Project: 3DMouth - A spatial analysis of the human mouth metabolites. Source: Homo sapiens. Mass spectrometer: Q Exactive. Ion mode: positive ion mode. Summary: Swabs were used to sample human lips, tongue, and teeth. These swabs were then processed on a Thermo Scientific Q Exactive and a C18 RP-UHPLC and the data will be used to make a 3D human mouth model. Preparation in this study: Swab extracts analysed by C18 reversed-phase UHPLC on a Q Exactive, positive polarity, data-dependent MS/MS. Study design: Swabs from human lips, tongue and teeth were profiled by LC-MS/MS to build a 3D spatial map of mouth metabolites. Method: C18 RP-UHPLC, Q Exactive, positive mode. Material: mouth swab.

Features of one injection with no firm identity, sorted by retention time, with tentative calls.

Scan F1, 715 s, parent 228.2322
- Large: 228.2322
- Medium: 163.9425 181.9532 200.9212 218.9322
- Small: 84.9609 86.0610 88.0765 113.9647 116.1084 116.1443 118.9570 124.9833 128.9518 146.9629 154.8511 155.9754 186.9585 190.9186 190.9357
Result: Likely inorganic or metal-containing ion. This scan alone may not settle the call. Estimated probability 0.75.

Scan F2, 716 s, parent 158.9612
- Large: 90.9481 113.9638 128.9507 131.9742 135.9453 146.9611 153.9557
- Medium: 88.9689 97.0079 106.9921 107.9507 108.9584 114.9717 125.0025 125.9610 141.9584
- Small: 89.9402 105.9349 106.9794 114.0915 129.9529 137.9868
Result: Likely inorganic or metal-containing ion. Estimated probability 0.80.

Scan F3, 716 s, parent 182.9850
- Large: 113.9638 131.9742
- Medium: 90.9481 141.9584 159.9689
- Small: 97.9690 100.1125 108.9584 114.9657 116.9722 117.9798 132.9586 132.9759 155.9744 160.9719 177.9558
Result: Likely inorganic or metal-containing ion. Estimated probability 0.80.

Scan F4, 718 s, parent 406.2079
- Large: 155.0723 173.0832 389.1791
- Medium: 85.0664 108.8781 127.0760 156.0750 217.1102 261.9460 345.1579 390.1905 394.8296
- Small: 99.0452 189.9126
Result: Tentative composition C18H32NO9+. This scan alone may not settle the call. Estimated probability 0.80.
Annotated peaks: m/z 85.0664 C5H9O+ | m/z 99.0452 C5H7O2+ | m/z 127.0760 C7H11O2+ | m/z 345.1579 C16H25O8+ (loss of C2H7NO) | m/z 389.1791 C18H29O9+ (loss of NH3)

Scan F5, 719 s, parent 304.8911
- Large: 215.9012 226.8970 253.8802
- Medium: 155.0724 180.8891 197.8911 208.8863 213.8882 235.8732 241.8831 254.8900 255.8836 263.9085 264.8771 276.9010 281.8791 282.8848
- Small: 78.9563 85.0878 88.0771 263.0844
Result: Likely inorganic or metal-containing ion. Estimated probability 0.80.
